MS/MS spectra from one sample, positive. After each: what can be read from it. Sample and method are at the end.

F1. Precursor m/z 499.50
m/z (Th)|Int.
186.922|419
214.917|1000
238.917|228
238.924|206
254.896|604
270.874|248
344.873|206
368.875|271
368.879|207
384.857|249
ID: Reads as inorganic or metal-containing ion. Estimated probability 0.80. Eluted at 1.2 min.

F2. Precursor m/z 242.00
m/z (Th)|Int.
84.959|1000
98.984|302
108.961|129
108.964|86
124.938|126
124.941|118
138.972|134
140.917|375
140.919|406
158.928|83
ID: Reads as inorganic or metal-containing ion. Estimated probability 0.80. Eluted at 1.2 min.

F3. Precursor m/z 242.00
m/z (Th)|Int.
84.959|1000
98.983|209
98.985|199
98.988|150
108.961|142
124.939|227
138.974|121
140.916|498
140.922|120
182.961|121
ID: Reads as inorganic or metal-containing ion. Estimated probability 0.80. Eluted at 1.2 min.

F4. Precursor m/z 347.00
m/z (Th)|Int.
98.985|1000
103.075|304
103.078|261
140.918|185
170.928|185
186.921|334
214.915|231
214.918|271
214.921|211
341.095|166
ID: Reads as inorganic or metal-containing ion. Estimated probability 0.65. Eluted at 1.2 min.

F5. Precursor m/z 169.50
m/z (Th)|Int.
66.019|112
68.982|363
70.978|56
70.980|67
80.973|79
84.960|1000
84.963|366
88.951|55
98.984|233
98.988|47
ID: Reads as inorganic or metal-containing ion. Estimated probability 0.80. Eluted at 1.2 min.

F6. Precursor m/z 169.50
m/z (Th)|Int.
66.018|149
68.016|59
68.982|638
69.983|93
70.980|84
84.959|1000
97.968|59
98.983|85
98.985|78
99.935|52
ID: Reads as inorganic or metal-containing ion. Estimated probability 0.80. Eluted at 1.2 min.

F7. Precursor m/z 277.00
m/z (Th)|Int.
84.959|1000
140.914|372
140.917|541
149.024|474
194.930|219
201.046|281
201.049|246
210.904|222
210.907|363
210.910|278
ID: Reads as inorganic or metal-containing ion. Estimated probability 0.65. Eluted at 1.2 min.

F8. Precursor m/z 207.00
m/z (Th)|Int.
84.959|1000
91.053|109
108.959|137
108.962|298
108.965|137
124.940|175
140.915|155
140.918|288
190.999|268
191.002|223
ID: Reads as inorganic or metal-containing ion. Estimated probability 0.65. Eluted at 1.2 min.

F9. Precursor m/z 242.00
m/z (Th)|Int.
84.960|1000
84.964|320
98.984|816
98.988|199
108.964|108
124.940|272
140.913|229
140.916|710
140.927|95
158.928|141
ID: Reads as inorganic or metal-containing ion. Estimated probability 0.80. Eluted at 1.2 min.

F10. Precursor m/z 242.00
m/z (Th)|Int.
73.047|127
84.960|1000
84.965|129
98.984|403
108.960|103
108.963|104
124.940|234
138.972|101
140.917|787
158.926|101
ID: Reads as inorganic or metal-containing ion. Estimated probability 0.80. Eluted at 1.2 min.

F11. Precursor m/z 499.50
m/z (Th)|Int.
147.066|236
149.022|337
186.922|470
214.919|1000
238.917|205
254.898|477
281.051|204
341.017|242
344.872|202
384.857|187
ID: Reads as inorganic or metal-containing ion. Estimated probability 0.80. Eluted at 1.2 min.

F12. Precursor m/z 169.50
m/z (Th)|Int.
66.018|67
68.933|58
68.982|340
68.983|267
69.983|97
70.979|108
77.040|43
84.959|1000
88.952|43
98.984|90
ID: Reads as inorganic or metal-containing ion. Estimated probability 0.80. Eluted at 1.2 min.

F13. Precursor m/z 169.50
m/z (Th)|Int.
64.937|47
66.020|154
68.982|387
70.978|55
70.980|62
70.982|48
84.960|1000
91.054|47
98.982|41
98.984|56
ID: Reads as inorganic or metal-containing ion. Estimated probability 0.80. Eluted at 1.2 min.

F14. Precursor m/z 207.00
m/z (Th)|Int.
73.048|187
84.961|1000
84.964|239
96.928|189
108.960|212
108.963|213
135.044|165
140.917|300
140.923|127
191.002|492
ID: Reads as inorganic or metal-containing ion. A better scan would help confirm this. Estimated probability 0.78. Eluted at 1.2 min.

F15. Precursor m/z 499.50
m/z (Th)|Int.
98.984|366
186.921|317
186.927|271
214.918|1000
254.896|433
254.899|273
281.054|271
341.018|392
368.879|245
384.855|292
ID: Reads as inorganic or metal-containing ion. Estimated probability 0.65. Eluted at 1.2 min.

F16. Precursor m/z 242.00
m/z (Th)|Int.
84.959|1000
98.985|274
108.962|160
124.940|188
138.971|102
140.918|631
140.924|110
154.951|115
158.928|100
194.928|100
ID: Reads as inorganic or metal-containing ion. Estimated probability 0.80. Eluted at 1.2 min.

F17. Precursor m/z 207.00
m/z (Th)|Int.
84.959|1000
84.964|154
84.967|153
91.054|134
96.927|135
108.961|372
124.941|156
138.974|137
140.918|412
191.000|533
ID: Reads as inorganic or metal-containing ion. Estimated probability 0.80. Eluted at 1.2 min.

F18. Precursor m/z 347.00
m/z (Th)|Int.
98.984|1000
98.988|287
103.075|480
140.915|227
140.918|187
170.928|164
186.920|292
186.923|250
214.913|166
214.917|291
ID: Reads as inorganic or metal-containing ion. A better scan would help confirm this. Estimated probability 0.78. Eluted at 1.2 min.

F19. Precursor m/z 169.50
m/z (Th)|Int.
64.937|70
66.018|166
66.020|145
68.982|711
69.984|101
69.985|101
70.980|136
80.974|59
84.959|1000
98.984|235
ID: Reads as inorganic or metal-containing ion. Estimated probability 0.80. Eluted at 1.2 min.

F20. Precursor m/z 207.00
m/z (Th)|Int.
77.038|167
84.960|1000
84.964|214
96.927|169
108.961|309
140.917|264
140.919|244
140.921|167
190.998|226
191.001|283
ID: Reads as inorganic or metal-containing ion. A better scan would help confirm this. Estimated probability 0.78. Eluted at 1.2 min.

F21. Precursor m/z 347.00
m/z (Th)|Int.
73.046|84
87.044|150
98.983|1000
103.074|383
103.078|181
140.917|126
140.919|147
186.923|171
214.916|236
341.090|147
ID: Reads as inorganic or metal-containing ion. A better scan would help confirm this. Estimated probability 0.78. Eluted at 1.2 min.

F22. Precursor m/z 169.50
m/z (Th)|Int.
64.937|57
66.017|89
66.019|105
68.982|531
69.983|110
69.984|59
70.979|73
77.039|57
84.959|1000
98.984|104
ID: Reads as inorganic or metal-containing ion. Estimated probability 0.80. Eluted at 1.2 min.

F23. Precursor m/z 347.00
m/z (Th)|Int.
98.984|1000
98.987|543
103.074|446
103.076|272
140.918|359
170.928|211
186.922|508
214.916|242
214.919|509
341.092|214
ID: Reads as inorganic or metal-containing ion. Estimated probability 0.65. Eluted at 1.2 min.

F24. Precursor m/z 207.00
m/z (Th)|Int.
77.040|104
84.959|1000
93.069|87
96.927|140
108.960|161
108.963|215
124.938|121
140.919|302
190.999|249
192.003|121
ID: Reads as inorganic or metal-containing ion. Estimated probability 0.80. Eluted at 1.2 min.

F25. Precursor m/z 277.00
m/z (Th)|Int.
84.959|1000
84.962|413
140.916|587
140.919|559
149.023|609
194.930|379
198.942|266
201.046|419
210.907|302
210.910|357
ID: Reads as inorganic or metal-containing ion. Estimated probability 0.80. Eluted at 1.2 min.

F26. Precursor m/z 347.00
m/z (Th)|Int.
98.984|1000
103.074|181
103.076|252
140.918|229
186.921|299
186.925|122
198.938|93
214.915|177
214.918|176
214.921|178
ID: Reads as inorganic or metal-containing ion. A better scan would help confirm this. Estimated probability 0.78. Eluted at 1.2 min.

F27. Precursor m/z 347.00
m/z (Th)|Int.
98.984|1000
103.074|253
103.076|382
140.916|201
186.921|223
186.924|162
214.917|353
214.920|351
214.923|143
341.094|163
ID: Reads as inorganic or metal-containing ion. A better scan would help confirm this. Estimated probability 0.78. Eluted at 1.2 min.

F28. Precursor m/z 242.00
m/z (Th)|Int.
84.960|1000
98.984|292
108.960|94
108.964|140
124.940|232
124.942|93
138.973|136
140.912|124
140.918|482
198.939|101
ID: Reads as inorganic or metal-containing ion. Estimated probability 0.80. Eluted at 1.2 min.

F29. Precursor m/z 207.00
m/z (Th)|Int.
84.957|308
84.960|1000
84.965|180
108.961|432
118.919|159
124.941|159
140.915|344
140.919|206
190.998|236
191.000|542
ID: Reads as inorganic or metal-containing ion. Estimated probability 0.65. Eluted at 1.2 min.

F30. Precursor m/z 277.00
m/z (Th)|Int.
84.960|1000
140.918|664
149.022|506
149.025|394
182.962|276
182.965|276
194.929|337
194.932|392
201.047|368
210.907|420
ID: Reads as inorganic or metal-containing ion. Estimated probability 0.80. Eluted at 1.2 min.

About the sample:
Organism listed for the study: Water
Preparation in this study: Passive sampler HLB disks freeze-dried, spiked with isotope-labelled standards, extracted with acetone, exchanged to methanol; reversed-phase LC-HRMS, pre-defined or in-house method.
Material: drinking water passive sampler extract
Method: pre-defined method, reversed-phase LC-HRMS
Keywords: Network
Accession: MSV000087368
